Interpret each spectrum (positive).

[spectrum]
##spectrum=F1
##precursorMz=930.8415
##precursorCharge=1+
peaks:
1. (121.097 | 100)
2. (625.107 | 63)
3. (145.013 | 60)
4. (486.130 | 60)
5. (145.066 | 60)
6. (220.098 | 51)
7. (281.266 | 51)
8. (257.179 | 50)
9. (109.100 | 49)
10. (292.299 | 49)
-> Ion formula probably C59H112NO6+. Elutes at 903 s. CE 72.

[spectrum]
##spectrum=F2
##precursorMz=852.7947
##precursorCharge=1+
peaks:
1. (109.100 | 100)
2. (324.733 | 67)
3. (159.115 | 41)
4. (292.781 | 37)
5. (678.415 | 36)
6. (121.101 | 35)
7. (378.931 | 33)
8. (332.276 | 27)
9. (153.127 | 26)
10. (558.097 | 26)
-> Ion formula probably C53H106NO6+. A better scan would help confirm this. Some main peaks are unassigned, so the spectrum may be mixed. Elutes at 903 s. CE 66.

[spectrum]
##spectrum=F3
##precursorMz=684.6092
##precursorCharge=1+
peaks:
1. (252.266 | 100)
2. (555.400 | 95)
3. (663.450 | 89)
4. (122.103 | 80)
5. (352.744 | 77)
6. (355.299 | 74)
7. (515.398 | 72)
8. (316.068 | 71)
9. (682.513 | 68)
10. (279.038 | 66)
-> Ion formula probably C41H82NO6+. A better scan would help confirm this. Some main peaks are unassigned, so the spectrum may be mixed. Elutes at 903 s. CE 52.3.

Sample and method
Organism or sample type: Homo sapiens
Mass spectrometer: Agilent 6550 QTOF
Method: RPLC positive mode
Material: follicular fluid
Run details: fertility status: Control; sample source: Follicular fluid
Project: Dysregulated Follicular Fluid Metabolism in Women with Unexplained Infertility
